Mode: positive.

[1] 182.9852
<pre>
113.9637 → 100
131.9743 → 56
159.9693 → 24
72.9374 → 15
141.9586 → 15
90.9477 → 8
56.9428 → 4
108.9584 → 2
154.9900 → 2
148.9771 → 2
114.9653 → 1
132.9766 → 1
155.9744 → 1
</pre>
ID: Reads as inorganic or metal-containing ion. Elutes at 1.1 min.

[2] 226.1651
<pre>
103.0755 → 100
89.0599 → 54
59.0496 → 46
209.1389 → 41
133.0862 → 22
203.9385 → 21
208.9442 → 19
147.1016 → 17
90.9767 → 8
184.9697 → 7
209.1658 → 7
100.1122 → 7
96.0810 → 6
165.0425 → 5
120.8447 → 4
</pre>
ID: Peaks explained: 209.1389 C9H21O5+, 103.0755 C5H11O2+, 89.0599 C4H9O2+, 59.0496 C3H7O+. Likely COCCOCCOCCOCCO (C9H20O5, [M+NH4]+). Elutes at 1.0 min.
Chance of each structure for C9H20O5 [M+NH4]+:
COCCOCCOCCOCCO: 0.77
other: 0.23

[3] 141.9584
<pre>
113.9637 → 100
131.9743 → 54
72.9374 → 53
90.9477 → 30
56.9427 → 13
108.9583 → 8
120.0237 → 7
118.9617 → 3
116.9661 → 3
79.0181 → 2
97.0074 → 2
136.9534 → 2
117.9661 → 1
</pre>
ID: Reads as inorganic or metal-containing ion. Elutes at 1.2 min.

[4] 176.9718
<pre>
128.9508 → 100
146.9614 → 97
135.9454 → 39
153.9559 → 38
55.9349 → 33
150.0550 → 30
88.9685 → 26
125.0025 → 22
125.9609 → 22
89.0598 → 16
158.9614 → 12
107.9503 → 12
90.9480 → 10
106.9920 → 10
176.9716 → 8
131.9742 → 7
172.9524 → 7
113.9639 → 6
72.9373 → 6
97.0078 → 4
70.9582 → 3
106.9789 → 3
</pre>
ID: Reads as inorganic or metal-containing ion. Elutes at 0.9 min.

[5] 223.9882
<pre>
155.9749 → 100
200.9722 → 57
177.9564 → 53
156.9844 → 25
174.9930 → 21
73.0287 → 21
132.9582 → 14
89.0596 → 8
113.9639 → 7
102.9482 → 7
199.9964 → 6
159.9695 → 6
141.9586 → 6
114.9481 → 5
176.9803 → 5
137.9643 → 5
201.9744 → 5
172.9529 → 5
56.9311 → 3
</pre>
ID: Reads as inorganic or metal-containing ion. Elutes at 1.2 min.

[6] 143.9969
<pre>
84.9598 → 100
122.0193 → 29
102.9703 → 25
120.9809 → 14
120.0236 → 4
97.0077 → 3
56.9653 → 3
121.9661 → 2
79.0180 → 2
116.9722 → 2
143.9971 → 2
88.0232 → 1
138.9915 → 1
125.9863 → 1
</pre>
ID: Reads as inorganic or metal-containing ion. Elutes at 1.0 min.

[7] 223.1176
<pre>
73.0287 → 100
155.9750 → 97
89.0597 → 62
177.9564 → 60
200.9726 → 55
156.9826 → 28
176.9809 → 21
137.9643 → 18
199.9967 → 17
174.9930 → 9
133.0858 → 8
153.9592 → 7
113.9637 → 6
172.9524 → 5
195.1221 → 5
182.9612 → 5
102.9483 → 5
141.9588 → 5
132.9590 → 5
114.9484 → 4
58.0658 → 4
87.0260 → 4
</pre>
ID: Fragment formulas: 133.0858 C6H13O3+, 89.0597 C4H9O2+, 73.0287 C3H5O2+. Likely 2-[2-[2-(2-hydroxyethoxy)ethoxy]ethoxy]ethyl formate, O=COCCOCCOCCOCCO (C9H18O6, [M+H]+). Much of the strong signal is not assigned to this ion. Elutes at 1.0 min.

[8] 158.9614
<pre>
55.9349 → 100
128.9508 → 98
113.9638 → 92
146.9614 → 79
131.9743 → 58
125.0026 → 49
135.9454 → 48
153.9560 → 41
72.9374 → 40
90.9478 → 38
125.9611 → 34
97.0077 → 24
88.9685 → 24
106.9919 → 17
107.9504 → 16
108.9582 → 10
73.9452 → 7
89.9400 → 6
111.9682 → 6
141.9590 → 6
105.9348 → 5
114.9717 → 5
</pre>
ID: Reads as inorganic or metal-containing ion. Elutes at 1.1 min.

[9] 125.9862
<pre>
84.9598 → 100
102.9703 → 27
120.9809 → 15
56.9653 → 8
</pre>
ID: Reads as calcium adduct ion (CaC3H4NO2+). Elutes at 1.1 min.

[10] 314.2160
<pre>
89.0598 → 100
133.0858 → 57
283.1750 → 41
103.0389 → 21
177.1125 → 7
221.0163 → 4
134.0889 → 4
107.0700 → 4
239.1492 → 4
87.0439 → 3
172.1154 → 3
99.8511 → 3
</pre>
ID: Main product ions: 283.1750 C12H27O7+, 133.0858 C6H13O3+, 89.0598 C4H9O2+. C13H32NO7+; most likely C13H28O7 as [M+NH4]+. No structure assigned. Elutes at 1.2 min.
Chance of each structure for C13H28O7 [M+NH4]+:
hexaethylene glycol monomethyl ether, COCCOCCOCCOCCOCCOCCO: 0.46
other: 0.54

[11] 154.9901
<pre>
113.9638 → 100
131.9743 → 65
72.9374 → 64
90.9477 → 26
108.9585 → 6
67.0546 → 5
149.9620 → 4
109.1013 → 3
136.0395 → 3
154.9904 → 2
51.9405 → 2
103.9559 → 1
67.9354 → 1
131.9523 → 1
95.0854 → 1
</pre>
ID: Reads as inorganic or metal-containing ion. Elutes at 1.1 min.

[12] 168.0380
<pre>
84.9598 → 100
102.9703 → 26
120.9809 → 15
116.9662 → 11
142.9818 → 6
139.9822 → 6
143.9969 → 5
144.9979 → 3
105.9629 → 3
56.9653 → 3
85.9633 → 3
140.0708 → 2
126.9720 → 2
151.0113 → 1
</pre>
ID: Reads as inorganic or metal-containing ion. Elutes at 1.0 min.

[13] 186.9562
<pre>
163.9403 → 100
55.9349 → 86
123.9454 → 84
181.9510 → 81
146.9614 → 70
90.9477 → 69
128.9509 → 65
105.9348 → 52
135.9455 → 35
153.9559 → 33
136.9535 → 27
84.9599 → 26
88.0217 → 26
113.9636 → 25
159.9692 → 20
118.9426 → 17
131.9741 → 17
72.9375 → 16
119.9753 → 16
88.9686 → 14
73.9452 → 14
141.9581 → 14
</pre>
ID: Reads as inorganic or metal-containing ion. Elutes at 0.9 min.

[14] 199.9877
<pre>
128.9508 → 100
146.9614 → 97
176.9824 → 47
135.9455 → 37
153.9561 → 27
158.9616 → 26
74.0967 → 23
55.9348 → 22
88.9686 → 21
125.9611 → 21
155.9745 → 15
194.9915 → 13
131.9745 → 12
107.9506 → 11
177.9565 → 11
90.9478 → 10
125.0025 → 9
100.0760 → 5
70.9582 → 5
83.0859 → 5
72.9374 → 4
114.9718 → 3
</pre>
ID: Reads as inorganic or metal-containing ion. Elutes at 1.1 min.

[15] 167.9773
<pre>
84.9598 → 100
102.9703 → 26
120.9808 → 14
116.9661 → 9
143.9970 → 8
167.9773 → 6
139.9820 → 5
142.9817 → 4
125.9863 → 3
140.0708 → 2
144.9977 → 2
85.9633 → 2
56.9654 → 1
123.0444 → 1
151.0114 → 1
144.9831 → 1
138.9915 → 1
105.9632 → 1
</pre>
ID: Reads as inorganic or metal-containing ion. Elutes at 1.1 min.

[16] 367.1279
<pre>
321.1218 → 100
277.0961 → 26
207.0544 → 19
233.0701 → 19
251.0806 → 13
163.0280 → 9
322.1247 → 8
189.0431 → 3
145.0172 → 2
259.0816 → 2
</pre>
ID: Candidate ion formulas, none certain: C16H25NaO6P+ (score 0.25, explains 80%). Losses from the precursor: CH2O2 to 321.1218. Elutes at 1.2 min.

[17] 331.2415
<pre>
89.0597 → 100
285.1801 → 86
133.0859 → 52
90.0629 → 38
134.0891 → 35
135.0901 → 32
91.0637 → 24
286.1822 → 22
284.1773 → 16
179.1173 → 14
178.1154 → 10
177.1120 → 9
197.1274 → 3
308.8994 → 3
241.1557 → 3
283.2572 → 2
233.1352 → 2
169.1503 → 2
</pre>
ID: Low-mass fragments fit 89.0597 C4H9O2+. Commonly read as 89.0597 (polyethylene glycol unit), though other structures fit. Elutes at 1.2 min.

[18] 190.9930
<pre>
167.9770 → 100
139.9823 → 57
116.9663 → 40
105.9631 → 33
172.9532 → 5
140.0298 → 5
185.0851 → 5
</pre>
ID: Reads as inorganic or metal-containing ion. Elutes at 1.1 min.

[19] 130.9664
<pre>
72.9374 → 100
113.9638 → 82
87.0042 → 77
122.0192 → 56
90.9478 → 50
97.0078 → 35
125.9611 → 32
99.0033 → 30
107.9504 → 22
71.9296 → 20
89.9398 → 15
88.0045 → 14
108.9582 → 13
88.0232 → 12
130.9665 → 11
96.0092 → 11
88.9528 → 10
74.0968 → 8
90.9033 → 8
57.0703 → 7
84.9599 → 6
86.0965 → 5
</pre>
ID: Reads as iron adduct ion (FeC2H5NO2+). Elutes at 0.9 min.

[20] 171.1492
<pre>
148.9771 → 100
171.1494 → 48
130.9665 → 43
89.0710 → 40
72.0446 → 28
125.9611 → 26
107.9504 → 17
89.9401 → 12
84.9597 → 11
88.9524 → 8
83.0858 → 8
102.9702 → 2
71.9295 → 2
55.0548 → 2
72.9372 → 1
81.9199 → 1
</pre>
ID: Main product ions: 89.0710 C3H9N2O+, 83.0858 C6H11+, 72.0446 C3H6NO+. Best ion formula, uncertain: C9H19N2O+. Much of the strong signal is not assigned to this ion. Elutes at 1.1 min.

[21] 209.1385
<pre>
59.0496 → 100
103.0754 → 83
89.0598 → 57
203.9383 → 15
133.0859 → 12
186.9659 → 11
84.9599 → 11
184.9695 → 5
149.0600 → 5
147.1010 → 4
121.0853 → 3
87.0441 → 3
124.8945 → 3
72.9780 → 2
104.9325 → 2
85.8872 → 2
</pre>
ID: Peaks explained: 133.0859 C6H13O3+, 103.0754 C5H11O2+, 89.0598 C4H9O2+, 59.0496 C3H7O+. Likely COCCOCCOCCOCCO (C9H20O5, [M+H]+). Class: Organooxygen compounds. Elutes at 0.9 min.
Chance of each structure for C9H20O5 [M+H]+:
COCCOCCOCCOCCO: 0.82
other: 0.18

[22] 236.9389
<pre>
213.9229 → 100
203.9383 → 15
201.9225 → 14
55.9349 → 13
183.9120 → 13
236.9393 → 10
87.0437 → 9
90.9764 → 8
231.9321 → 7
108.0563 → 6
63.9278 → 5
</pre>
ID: Reads as inorganic or metal-containing ion. Elutes at 1.0 min.

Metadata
Acquired on: Q Exactive
Preparation in this study: DDA LC-MS/MS on Q Exactive; plasma (NIST SRM 1950) alone or spiked with PEG or swab extract.
Run details: method: DDA, Q Exactive; material: polyethylene glycol; run type: standard
Data set: KendrickMassFilter EvaluationDataset PUBLIC
